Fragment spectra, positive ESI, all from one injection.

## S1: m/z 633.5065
Dominant [>20%]: 307.1870 [C16H28NaO4+] 319.1891 320.1917 633.5056 [C37H70NaO6+ (precursor)] | Intermediate [5-20%]: 95.0856 [C7H11+] 321.2400 [C18H34NaO3+] | Minor [<5%]: 81.0700 [C6H9+] 93.0700 [C7H9+] 107.0857 [C8H11+] 109.1014 [C8H13+] 123.1168 [C9H15+] 293.1725 [C15H26NaO4+] 293.2093 [C16H30NaO3+] 377.3788 [C26H49O+]
Best ion formula, uncertain: C37H70NaO6+. Elutes at 7.4 min.

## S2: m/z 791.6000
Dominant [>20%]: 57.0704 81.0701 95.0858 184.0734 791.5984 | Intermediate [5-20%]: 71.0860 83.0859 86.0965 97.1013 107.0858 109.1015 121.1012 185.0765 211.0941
Fragments with one fitting formula: 109.1015 C8H13+, 107.0858 C8H11+, 97.1013 C7H13+, 95.0858 C7H11+, 86.0965 C5H12N+, 83.0859 C6H11+, 81.0701 C6H9+, 71.0860 C5H11+, 57.0704 C4H9+. Elutes at 7.4 min.

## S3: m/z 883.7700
Dominant [>20%]: 55.0547 [C4H7+] 57.0704 [C4H9+] 67.0547 [C5H7+] 69.0703 [C5H9+] 71.0859 [C5H11+] 81.0701 [C6H9+] 83.0857 [C6H11+] 85.1014 [C6H13+] 95.0857 [C7H11+] 97.1014 [C7H13+] 109.1014 [C8H13+] 121.1012 883.7791 [C55H104NaO6+ (precursor)] | Intermediate [5-20%]: 93.0701 [C7H9+]
Likely formula C55H104O6 ([M+Na]+, ion C55H104NaO6+). Likely class: Glycerolipids. Estimated probability 0.85. Elutes at 7.4 min.

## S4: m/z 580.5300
Dominant [>20%]: 262.2530 [C18H32N+] | Intermediate [5-20%]: 67.0546 [C5H7+] 81.0702 [C6H9+] 94.0652 [C6H8N+] 95.0856 [C7H11+] 121.1013 250.2532 [C17H32N+] 280.2634 [C18H34NO+] | Minor [<5%]: 69.0703 [C5H9+] 93.0700 [C7H9+] 107.0857 119.0857 [C9H11+] 263.2576 544.5104 [C36H66NO2+ loss of 2 H2O]
Likely formula C36H69NO4 ([M+H]+, ion C36H70NO4+). Likely class: Fatty Acyls. Estimated probability 0.99. Elutes at 7.4 min.

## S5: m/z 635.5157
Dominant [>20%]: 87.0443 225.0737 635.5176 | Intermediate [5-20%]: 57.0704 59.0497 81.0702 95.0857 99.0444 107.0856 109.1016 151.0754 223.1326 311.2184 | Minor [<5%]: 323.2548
Fragments with one fitting formula: 109.1016 C8H13+, 107.0856 C8H11+, 99.0444 C5H7O2+, 95.0857 C7H11+, 87.0443 C4H7O2+, 81.0702 C6H9+, 59.0497 C3H7O+, 57.0704 C4H9+. Elutes at 7.5 min.

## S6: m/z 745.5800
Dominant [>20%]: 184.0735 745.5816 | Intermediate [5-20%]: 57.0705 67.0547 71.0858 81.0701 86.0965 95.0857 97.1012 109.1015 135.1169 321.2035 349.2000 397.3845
Fragments with one fitting formula: 135.1169 C10H15+, 109.1015 C8H13+, 97.1012 C7H13+, 95.0857 C7H11+, 86.0965 C5H12N+, 81.0701 C6H9+, 71.0858 C5H11+, 67.0547 C5H7+, 57.0705 C4H9+. Elutes at 7.5 min.

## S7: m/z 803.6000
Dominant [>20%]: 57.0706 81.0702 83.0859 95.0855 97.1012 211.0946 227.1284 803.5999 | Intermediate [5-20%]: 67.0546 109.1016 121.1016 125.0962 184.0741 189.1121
Fragments with one fitting formula: 109.1016 C8H13+, 97.1012 C7H13+, 95.0855 C7H11+, 83.0859 C6H11+, 81.0702 C6H9+, 67.0546 C5H7+, 57.0706 C4H9+. Elutes at 7.5 min.

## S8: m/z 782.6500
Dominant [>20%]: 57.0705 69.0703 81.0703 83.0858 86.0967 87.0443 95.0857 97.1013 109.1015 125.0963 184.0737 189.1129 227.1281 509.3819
Fragments with one fitting formula: 109.1015 C8H13+, 97.1013 C7H13+, 95.0857 C7H11+, 87.0443 C4H7O2+, 86.0967 C5H12N+, 83.0858 C6H11+, 81.0703 C6H9+, 69.0703 C5H9+, 57.0705 C4H9+. Elutes at 7.5 min.

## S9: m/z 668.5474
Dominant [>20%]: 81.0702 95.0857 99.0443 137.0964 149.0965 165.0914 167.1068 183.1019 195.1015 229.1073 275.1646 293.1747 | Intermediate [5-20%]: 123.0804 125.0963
Candidate ion formulas, none certain: C39H74NO7+ (score 0.58, explains 100%). Assuming C39H74NO7+: fragments: 293.1747 C17H25O4+, 275.1646 C17H23O3+, 229.1073 C11H17O5+, 195.1015 C11H15O3+, 183.1019 C10H15O3+, 167.1068 C10H15O2+, 165.0914 C10H13O2+, 149.0965 C10H13O+, 137.0964 C9H13O+, 99.0443 C5H7O2+, 95.0857 C7H11+, 81.0702 C6H9+. Elutes at 7.6 min.

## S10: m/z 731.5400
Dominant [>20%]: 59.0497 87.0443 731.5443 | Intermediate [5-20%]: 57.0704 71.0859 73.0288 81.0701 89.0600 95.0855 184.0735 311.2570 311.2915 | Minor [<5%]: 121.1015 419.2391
Best ion formula, uncertain: C40H77NO8P+. The selected precursor is its M+1 isotope peak. Estimated probability 0.53. Elutes at 7.6 min.

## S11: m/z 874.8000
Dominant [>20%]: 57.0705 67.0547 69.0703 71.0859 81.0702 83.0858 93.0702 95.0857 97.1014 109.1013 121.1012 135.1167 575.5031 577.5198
Fragments with one fitting formula: 135.1167 C10H15+, 109.1013 C8H13+, 97.1014 C7H13+, 95.0857 C7H11+, 93.0702 C7H9+, 83.0858 C6H11+, 81.0702 C6H9+, 71.0859 C5H11+, 69.0703 C5H9+, 67.0547 C5H7+, 57.0705 C4H9+. Elutes at 7.6 min.

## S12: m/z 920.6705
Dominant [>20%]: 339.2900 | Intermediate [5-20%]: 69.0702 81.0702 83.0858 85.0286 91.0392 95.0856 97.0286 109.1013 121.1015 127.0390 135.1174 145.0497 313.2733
Fragments with one fitting formula: 135.1174 C10H15+, 109.1013 C8H13+, 97.0286 C5H5O2+, 95.0856 C7H11+, 91.0392 C3H7O3+, 85.0286 C4H5O2+, 83.0858 C6H11+, 81.0702 C6H9+, 69.0702 C5H9+. Elutes at 7.6 min.

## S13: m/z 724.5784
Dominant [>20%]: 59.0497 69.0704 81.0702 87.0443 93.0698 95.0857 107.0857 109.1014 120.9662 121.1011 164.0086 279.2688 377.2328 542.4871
Fragments with one fitting formula: 109.1014 C8H13+, 107.0857 C8H11+, 95.0857 C7H11+, 93.0698 C7H9+, 87.0443 C4H7O2+, 81.0702 C6H9+, 69.0704 C5H9+, 59.0497 C3H7O+. Elutes at 7.7 min.

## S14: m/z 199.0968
Dominant [>20%]: 69.0702 [C5H9+] 74.0968 95.0492 [C6H7O+] 100.0758 140.0469 [C7H8O3+•] 155.0704 [C8H11O3+ loss of C2H4O] 181.0864 [C10H13O3+ loss of H2O] | Intermediate [5-20%]: 83.0857 [C6H11+] 93.0699 [C7H9+] 97.0647 [C6H9O+] 123.0443 [C7H7O2+ loss of C3H8O2] 135.0806 [C9H11O+ loss of CH2O2 + H2O] 139.0752 [C8H11O2+ loss of C2H4O2] 163.0755 [C10H11O2+ loss of 2 H2O]
Likely formula C10H14O4 ([M+H]+, ion C10H15O4+). Estimated probability 0.91. Elutes at 8.7 min.

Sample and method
Organism or sample type: Homo sapiens
MS platform: Q Exactive
Material: vagina
Clinical group: healthy
Extract: ethanol-water (9:1)
Method: C18 positive ESI, Q Exactive
Project: Amerindians UrbanizationGradient
Accession: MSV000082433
